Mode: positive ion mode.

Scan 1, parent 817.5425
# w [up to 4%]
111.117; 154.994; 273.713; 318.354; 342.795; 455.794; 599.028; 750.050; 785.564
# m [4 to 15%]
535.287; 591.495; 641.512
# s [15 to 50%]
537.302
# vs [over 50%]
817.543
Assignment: Neutral losses: C6H8O6 to 641.512. Small ions: 111.117 C8H15+. No confident formula. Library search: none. Retention time: 11.0 min.

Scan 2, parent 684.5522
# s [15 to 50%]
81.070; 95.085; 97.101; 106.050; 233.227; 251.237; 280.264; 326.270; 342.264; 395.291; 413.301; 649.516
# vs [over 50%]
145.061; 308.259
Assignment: Neutral losses: H2O + NH3 to 649.516. [M+NH4]+ of C38H70N2O7; a weak lead is CCCCC=CCCCCCCCC(=O)OC(CCCCCCCCCC)CCCCCCCC(=O)NCC(=O)NC(CO)C(=O)O or something close to it. Likely class: Carboxylic acids and derivatives. Retention time: 10.5 min.

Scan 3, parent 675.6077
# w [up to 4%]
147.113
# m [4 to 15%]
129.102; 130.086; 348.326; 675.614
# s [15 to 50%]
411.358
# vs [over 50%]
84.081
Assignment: Small ions: 130.086 C6H12NO2+, 84.081 C5H10N+. Possible markers: 84.081 (lysine or pipecolate immonium). No confident formula. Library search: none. Retention time: 11.3 min.

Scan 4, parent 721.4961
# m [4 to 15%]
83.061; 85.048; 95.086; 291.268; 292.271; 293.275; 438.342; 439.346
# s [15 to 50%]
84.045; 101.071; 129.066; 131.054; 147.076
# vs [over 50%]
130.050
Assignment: Small ions: 147.076 C5H11N2O3+, 130.050 C5H8NO3+, 129.066 C5H9N2O2+, 101.071 C4H9N2O+, 95.086 C7H11+, 84.045 C4H6NO+, 83.061 C4H7N2+. Possible markers: 84.045 (glutamate or glutamine fragment). No confident formula. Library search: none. Retention time: 11.7 min.

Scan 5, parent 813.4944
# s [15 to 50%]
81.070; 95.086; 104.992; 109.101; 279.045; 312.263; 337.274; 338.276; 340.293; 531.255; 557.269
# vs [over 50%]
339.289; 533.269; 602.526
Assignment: Small ions: 109.101 C8H13+, 95.086 C7H11+, 81.070 C6H9+. No confident formula. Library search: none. Retention time: 10.9 min.

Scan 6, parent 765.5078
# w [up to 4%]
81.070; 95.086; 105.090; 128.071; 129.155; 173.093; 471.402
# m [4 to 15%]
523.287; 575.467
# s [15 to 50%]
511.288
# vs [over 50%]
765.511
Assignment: Small ions: 128.071 C6H10NO2+, 105.090 C5H13O2+, 95.086 C7H11+, 81.070 C6H9+. No confident formula. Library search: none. Retention time: 10.6 min.

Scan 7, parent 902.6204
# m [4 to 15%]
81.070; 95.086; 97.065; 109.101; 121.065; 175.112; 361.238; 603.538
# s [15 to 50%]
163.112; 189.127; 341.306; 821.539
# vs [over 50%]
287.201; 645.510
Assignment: Ion formula probably C48H88NO14+. Retention time: 10.3 min.
Possible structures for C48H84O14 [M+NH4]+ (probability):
Alborixin, CCC1OC(C2(C)CC(C)C(O)(C3(C)CCC(C(O)C4(O)OC(CC5(O)OC(C(C)C(O)CC6OC(C(C)C(=O)O)C(C)CC6C)CCC5C)C(C)CC4C)O3)O2)CCC1(C)O (0.38)
CCC1OC(C2(C)CC(C)C(O)(C3(C)CCC(C(OC)C4(O)OC(CC5(O)OC(C(C)C(O)CC6CCC(C)C(C(C)C(=O)O)O6)CCC5C)C(C)CC4C)O3)O2)CCC1(C)O (0.05)
none of these (0.57)

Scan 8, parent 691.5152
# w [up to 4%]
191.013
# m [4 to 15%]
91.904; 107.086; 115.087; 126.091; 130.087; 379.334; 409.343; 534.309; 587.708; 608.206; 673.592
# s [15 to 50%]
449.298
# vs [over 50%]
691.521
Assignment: Small ions: 130.087 C6H12NO2+, 126.091 C7H12NO+, 115.087 C5H11N2O+, 107.086 C8H11+. No confident formula. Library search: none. Retention time: 11.2 min.

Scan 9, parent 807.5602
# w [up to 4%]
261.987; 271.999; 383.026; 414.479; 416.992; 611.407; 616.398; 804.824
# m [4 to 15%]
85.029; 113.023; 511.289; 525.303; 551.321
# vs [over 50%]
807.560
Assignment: Small ions: 113.023 C5H5O3+, 85.029 C4H5O2+. No confident formula. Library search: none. Retention time: 12.1 min.

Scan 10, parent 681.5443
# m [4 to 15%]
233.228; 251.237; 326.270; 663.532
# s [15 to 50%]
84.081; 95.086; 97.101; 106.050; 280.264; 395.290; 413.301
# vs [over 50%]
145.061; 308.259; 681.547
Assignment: Small ions: 145.061 C5H9N2O3+, 106.050 C3H8NO3+, 97.101 C7H13+, 95.086 C7H11+, 84.081 C5H10N+. Possible markers: 84.081 (lysine or pipecolate immonium). Candidate ion formulas, none certain: C39H73N2O7+, score 0.34. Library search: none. Retention time: 10.8 min.

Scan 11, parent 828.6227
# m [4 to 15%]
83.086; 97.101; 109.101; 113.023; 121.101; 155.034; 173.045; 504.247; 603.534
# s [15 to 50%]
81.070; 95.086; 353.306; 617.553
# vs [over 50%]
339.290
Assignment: Small ions: 121.101 C9H13+, 113.023 C5H5O3+, 109.101 C8H13+, 97.101 C7H13+, 95.086 C7H11+, 83.086 C6H11+, 81.070 C6H9+. No confident formula. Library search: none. Retention time: 12.1 min.

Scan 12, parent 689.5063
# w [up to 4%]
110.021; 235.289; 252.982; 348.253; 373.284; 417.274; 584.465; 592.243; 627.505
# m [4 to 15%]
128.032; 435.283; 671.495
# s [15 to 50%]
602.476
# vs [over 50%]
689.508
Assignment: Neutral losses: H2O to 671.495. [M+Na]+ of C38H70N2O7; a weak lead is CCCCCCCCC=CCCCC(CCCCCCCC(=O)NCC(=O)NC(CO)C(=O)O)OC(=O)CCCCCCCCCC or something close to it. Likely class: Carboxylic acids and derivatives. This ion alone may not settle the call. Retention time: 10.5 min.

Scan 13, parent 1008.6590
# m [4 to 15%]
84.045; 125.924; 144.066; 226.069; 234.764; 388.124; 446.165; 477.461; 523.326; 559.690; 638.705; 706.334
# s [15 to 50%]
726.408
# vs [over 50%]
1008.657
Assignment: Small ions: 144.066 C6H10NO3+, 84.045 C4H6NO+. Possible markers: 84.045 (glutamate or glutamine fragment). No confident formula. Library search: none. Retention time: 11.0 min.

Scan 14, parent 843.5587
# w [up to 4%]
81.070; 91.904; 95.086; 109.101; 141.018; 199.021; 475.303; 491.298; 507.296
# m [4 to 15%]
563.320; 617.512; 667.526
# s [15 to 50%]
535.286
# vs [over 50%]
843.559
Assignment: Neutral losses: C6H8O6 to 667.526. Small ions: 109.101 C8H13+, 95.086 C7H11+, 81.070 C6H9+. No confident formula. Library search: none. Retention time: 11.0 min.

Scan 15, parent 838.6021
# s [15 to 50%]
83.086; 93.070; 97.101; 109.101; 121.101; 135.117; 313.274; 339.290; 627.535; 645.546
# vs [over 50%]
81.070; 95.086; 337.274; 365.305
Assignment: Small ions: 135.117 C10H15+, 121.101 C9H13+, 109.101 C8H13+, 97.101 C7H13+, 95.086 C7H11+, 93.070 C7H9+, 83.086 C6H11+, 81.070 C6H9+. No confident formula. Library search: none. Retention time: 10.9 min.

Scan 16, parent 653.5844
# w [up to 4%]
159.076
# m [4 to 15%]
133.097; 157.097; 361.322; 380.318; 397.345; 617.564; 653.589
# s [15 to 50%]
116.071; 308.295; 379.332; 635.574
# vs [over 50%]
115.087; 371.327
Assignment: Neutral losses: H2O to 635.574. Likely formula C39H76N2O5 ([M+H]+, ion C39H77N2O5+). Likely class: Carboxylic acids and derivatives. Retention time: 11.0 min.
Possible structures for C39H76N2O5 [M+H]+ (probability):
CCCCCCCCCCCCCCCC(=O)OC(CCCCCCCCCCCCCCC)CC(=O)NC(CCCN)C(=O)O (0.30)
none of these (0.70)

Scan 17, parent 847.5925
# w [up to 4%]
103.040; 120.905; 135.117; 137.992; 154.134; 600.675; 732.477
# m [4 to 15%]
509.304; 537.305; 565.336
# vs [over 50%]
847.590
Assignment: Small ions: 154.134 C8H16N3+, 135.117 C10H15+. No confident formula. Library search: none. Retention time: 12.4 min.

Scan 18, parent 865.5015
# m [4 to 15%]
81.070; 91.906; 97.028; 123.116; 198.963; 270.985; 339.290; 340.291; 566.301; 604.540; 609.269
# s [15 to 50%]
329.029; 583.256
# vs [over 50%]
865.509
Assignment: Small ions: 97.028 C5H5O2+, 81.070 C6H9+. No confident formula. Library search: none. Retention time: 10.9 min.

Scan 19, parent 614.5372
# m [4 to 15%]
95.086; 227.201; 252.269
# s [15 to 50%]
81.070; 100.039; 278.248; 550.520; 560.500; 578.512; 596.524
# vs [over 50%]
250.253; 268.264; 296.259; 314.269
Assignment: Neutral losses: CH2O2 + H2O to 550.520. A weak lead: Cer 36:1;O5, C36H71NO6, [M+H]+. Retention time: 10.8 min.

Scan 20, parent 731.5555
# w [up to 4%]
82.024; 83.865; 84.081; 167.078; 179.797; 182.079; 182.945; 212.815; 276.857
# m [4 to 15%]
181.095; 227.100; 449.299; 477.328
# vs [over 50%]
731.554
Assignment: Small ions: 84.081 C5H10N+. Candidate ion formulas, none certain: C41H76N2NaO7+, score 0.08. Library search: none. Retention time: 11.3 min.

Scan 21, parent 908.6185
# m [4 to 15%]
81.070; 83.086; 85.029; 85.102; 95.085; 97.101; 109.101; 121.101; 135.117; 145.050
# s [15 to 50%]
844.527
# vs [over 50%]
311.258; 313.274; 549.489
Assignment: Small ions: 145.050 C6H9O4+, 109.101 C8H13+, 95.085 C7H11+, 85.102 C6H13+, 85.029 C4H5O2+, 83.086 C6H11+, 81.070 C6H9+. No confident formula. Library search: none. Retention time: 10.3 min.

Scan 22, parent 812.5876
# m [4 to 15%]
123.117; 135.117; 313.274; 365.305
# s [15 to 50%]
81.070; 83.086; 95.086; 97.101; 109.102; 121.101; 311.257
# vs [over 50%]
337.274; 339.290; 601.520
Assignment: Small ions: 135.117 C10H15+, 123.117 C9H15+, 121.101 C9H13+, 109.102 C8H13+, 97.101 C7H13+, 95.086 C7H11+, 83.086 C6H11+, 81.070 C6H9+. No confident formula. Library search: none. Retention time: 10.9 min.

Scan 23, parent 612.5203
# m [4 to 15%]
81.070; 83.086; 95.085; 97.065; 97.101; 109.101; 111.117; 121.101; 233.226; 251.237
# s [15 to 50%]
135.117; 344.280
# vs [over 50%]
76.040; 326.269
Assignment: [M+H]+ of C36H69NO6; probably CC(C)CCCCCCCCCCCC(O)CC(=O)OC(CCCCCCCCCCCC(C)C)CC(=O)NCC(=O)O or a near isomer. Likely class: Carboxylic acids and derivatives. Retention time: 11.0 min.
Possible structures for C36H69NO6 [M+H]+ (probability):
CC(C)CCCCCCCCCCCC(O)CC(=O)OC(CCCCCCCCCCCC(C)C)CC(=O)NCC(=O)O (0.71)
none of these (0.29)

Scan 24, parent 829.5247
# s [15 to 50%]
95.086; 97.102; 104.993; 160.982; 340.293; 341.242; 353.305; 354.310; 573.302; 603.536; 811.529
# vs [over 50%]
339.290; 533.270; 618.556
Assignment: Small ions: 97.102 C7H13+, 95.086 C7H11+. No confident formula. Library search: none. Retention time: 11.9 min.

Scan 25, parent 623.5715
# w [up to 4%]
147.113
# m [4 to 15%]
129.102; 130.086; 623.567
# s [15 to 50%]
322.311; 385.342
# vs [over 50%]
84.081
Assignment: [M+H]+ of C38H74N2O4; probably 2,6-bis(hexadecanoylamino)hexanoic acid, CCCCCCCCCCCCCCCC(=O)NCCCCC(NC(=O)CCCCCCCCCCCCCCC)C(=O)O or a near isomer. Likely class: Carboxylic acids and derivatives. Retention time: 11.2 min.
Possible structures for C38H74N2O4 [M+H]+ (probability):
2,6-bis(hexadecanoylamino)hexanoic acid, CCCCCCCCCCCCCCCC(=O)NCCCCC(NC(=O)CCCCCCCCCCCCCCC)C(=O)O (0.72)
6-(octadecanoylamino)-2-(tetradecanoylamino)hexanoic acid, CCCCCCCCCCCCCCCCCC(=O)NCCCCC(NC(=O)CCCCCCCCCCCCC)C(=O)O (0.04)
2-(octadecanoylamino)-6-(tetradecanoylamino)hexanoic acid, CCCCCCCCCCCCCCCCCC(=O)NC(CCCCNC(=O)CCCCCCCCCCCCC)C(=O)O (0.03)
none of these (0.21)

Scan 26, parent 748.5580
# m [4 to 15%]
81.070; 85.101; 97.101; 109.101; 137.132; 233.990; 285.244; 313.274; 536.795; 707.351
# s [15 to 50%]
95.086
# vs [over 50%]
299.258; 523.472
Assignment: Small ions: 137.132 C10H17+, 109.101 C8H13+, 97.101 C7H13+, 95.086 C7H11+, 85.101 C6H13+, 81.070 C6H9+. Candidate ion formulas, none certain: C40H78NO11+, score 0.84. Top candidate: [M+H]+ of C40H77NO11. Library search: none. Retention time: 10.8 min.

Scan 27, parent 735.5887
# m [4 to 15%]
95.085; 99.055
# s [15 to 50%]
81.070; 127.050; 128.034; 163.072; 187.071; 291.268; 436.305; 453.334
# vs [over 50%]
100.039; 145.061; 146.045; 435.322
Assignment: Ion formula probably C43H79N2O7+. Retention time: 11.6 min.

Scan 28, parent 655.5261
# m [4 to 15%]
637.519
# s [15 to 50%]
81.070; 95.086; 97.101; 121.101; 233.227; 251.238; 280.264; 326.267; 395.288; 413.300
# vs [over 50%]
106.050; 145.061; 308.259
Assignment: Likely formula C37H70N2O7 ([M+H]+, ion C37H71N2O7+). Retention time: 10.7 min.
Possible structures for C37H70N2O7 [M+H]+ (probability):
CC(C)CCCCCCCCCCCC(=O)OC(CCCCCCCCCCCC(C)C)CC(=O)NCC(=O)NC(CO)C(=O)O (0.30)
NAGlySer 15:0/17:0, CCCCCCCCCCCCCCC(=O)OC(CCCCCCCC)CCCCCCCC(=O)NCC(=O)NC(CO)C(=O)O (0.03)
none of these (0.67)

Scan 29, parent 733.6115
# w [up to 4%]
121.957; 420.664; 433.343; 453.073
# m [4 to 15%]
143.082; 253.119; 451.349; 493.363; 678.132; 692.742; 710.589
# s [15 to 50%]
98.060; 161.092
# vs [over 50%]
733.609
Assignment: Small ions: 161.092 C6H13N2O3+, 143.082 C6H11N2O2+, 98.060 C5H8NO+. No confident formula. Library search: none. Retention time: 11.9 min.

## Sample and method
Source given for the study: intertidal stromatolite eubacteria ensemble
Mass spectrometer: Q Exactive
Preparation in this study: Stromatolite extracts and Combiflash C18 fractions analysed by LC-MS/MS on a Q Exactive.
Setting: intertidal pool
Dataset: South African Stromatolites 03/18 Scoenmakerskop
